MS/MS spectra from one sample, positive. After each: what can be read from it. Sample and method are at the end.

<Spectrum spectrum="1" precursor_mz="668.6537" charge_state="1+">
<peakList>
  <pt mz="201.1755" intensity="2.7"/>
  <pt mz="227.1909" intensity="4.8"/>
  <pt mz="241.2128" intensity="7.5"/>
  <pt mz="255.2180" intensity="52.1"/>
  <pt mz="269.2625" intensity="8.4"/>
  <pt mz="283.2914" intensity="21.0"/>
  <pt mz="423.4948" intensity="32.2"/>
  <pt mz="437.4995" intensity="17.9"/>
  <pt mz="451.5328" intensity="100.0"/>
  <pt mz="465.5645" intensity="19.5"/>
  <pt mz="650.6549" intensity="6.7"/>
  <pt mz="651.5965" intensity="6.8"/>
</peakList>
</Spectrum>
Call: Composition C42H86NO4+; not identified further. This scan alone may not settle the call. tR 70.1 min.

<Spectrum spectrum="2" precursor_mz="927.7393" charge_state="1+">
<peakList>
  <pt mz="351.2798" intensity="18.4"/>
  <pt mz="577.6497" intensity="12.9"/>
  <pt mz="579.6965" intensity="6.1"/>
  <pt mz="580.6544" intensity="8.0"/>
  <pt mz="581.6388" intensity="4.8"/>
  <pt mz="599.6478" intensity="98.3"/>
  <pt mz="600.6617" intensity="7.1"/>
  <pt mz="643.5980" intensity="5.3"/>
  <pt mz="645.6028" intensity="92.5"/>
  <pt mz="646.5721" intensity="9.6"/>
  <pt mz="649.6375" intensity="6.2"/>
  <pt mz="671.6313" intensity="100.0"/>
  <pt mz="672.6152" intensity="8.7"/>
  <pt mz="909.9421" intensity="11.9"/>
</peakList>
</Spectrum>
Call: Ion formula probably C59H100NaO6+. tR 70.1 min.

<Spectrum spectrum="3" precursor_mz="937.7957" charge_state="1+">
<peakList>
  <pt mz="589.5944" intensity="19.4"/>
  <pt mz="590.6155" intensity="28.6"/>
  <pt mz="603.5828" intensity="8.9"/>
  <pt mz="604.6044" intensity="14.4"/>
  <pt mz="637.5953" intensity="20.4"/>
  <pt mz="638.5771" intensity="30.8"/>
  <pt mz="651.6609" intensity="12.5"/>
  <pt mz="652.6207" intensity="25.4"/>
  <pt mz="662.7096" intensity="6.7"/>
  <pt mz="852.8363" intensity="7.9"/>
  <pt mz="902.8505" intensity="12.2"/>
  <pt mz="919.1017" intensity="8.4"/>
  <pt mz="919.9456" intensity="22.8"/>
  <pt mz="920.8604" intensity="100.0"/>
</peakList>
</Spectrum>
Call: Ion formula probably C59H105N2O6+. Another ion of the same compound would help confirm this. tR 70.2 min.

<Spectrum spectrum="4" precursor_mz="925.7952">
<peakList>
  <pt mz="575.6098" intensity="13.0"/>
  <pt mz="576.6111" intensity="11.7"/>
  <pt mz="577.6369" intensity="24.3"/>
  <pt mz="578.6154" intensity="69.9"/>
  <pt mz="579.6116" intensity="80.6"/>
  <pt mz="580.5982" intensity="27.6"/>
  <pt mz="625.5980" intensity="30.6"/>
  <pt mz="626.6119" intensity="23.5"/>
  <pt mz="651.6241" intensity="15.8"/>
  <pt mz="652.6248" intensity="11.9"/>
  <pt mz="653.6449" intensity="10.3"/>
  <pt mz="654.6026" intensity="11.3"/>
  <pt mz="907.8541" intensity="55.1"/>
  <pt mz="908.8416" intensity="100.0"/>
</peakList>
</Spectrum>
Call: Ion formula probably C58H105N2O6+. Another ion of the same compound would help confirm this. tR 70.2 min.

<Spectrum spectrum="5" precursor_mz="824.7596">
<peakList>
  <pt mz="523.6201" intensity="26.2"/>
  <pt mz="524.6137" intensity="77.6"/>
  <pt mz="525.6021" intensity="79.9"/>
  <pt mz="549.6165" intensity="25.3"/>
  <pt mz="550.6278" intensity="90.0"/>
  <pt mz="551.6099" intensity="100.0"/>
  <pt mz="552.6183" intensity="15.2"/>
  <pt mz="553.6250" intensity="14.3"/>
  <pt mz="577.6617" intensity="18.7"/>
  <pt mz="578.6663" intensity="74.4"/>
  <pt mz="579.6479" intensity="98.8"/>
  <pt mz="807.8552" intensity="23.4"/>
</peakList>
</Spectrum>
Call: Ion formula probably C51H100NO6+. The selected precursor is its M+2 isotope peak. tR 70.3 min.

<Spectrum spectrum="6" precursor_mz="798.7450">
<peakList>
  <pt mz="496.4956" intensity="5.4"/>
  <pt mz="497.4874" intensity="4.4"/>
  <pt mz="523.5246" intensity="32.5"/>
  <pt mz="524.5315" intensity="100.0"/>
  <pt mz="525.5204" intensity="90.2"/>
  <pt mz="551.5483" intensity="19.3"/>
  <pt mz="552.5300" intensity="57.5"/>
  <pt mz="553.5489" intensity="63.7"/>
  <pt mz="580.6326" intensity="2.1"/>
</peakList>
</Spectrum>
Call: Ion formula probably C49H98NO6+. The selected precursor is its M+2 isotope peak. tR 70.3 min.

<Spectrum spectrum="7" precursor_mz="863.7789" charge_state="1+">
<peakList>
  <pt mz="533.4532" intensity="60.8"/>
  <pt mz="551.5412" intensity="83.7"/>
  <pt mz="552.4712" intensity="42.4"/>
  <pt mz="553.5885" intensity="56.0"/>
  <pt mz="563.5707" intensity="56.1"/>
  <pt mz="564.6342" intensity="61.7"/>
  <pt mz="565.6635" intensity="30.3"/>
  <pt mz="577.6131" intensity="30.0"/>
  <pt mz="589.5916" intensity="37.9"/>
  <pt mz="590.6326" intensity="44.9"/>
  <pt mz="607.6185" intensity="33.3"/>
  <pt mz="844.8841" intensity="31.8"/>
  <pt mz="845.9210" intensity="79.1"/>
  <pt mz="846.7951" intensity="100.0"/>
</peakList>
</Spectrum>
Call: Ion formula probably C53H103N2O6+. Another ion of the same compound would help confirm this. tR 70.3 min.

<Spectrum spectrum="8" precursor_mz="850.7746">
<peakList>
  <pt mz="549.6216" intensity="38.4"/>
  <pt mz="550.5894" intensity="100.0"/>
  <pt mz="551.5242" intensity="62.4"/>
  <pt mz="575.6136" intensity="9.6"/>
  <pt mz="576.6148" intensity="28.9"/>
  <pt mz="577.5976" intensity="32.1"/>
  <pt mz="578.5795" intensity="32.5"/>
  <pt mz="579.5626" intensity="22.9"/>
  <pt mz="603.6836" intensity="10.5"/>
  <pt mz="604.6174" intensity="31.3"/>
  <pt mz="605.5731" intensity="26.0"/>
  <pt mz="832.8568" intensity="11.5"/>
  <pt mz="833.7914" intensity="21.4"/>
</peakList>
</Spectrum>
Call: Ion formula probably C53H102NO6+. The selected precursor is its M+2 isotope peak. tR 70.3 min.

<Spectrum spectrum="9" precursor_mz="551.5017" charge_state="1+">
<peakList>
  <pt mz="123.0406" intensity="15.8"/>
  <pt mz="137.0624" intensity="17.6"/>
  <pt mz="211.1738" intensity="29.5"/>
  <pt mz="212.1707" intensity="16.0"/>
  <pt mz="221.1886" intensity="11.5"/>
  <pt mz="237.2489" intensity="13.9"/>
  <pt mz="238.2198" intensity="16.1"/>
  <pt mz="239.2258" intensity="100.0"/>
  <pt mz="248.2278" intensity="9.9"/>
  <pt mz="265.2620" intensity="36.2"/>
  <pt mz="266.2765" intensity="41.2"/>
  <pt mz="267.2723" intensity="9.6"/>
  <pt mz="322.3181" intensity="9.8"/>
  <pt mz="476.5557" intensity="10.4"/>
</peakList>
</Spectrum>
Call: Composition C35H67O4+; not identified further. This scan alone may not settle the call. tR 70.4 min.

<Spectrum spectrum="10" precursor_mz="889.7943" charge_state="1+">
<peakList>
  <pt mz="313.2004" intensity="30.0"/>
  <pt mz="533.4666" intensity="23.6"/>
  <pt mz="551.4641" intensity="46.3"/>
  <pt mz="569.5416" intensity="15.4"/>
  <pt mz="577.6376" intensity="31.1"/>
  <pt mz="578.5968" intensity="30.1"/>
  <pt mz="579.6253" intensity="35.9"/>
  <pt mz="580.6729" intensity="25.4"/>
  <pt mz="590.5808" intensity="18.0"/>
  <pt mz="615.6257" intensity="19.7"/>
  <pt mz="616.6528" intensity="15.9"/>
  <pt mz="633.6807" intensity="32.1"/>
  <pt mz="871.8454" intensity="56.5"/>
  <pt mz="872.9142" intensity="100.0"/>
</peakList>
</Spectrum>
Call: Ion formula probably C55H105N2O6+. Another ion of the same compound would help confirm this. tR 70.4 min.

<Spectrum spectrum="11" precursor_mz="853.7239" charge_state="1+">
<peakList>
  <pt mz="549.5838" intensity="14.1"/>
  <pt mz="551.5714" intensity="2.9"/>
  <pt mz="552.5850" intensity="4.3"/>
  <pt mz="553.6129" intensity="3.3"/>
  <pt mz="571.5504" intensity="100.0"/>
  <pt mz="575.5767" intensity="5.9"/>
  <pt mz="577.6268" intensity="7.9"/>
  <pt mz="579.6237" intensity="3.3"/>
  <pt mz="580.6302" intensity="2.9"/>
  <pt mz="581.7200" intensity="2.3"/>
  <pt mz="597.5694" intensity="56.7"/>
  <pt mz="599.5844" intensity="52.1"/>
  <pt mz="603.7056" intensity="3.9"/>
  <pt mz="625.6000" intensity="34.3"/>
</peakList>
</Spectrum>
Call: Composition C53H98NaO6+; not identified further. This scan alone may not settle the call. tR 70.5 min.

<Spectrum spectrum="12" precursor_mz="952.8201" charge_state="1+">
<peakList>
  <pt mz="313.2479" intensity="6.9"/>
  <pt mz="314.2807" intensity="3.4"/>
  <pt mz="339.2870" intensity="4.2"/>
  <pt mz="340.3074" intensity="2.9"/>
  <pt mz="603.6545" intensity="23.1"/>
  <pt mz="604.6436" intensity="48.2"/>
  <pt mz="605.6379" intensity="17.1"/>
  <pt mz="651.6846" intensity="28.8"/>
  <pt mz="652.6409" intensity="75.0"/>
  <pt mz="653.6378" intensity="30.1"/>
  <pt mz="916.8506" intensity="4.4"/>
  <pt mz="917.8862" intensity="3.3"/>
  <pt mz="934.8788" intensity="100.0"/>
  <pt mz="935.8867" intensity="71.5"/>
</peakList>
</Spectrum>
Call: Ion formula probably C61H108NO6+. The selected precursor is its M+2 isotope peak. tR 70.5 min.

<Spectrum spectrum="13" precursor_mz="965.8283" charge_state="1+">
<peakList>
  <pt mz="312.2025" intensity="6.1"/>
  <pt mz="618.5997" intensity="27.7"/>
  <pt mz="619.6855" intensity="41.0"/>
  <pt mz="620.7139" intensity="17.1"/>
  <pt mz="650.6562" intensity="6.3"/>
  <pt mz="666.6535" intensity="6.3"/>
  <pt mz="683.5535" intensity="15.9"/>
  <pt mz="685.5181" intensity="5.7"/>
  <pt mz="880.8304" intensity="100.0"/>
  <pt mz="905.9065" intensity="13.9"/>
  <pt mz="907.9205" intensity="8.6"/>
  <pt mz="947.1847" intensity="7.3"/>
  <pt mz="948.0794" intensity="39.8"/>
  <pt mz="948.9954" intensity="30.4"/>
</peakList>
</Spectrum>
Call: Ion formula probably C61H109N2O6+. Another ion of the same compound would help confirm this. tR 70.6 min.

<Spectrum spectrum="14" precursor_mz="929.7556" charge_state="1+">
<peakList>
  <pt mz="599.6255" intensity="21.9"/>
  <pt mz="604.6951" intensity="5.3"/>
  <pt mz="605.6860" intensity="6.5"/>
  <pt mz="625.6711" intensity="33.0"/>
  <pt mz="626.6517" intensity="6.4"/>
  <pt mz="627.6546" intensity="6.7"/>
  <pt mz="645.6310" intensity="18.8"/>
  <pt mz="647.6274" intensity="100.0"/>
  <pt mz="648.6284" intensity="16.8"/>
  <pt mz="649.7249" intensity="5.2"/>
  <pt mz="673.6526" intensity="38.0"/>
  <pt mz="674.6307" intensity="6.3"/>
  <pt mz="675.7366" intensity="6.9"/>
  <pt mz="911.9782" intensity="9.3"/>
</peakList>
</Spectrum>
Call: Composition C59H102NaO6+; not identified further. This scan alone may not settle the call. tR 70.6 min.

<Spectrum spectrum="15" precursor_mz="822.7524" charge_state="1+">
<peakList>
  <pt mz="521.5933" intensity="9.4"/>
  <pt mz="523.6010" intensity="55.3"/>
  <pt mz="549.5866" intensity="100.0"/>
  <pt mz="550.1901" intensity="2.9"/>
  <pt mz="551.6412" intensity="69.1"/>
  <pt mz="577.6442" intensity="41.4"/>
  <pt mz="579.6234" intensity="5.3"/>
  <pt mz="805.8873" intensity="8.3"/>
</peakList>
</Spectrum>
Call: Ion formula probably C51H100NO6+. tR 70.6 min.

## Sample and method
Organism or sample type: Homo sapiens
MS platform: LTQ Orbitrap Velos
Study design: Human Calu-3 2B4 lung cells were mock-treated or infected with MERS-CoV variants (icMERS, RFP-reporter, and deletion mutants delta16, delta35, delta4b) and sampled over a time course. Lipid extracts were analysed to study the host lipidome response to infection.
Material: Calu-3 2B4 cells
Treatment: MERS-CoV expressing RFP infection
Time: 12 hours
Method: lipidomics, positive mode
Project: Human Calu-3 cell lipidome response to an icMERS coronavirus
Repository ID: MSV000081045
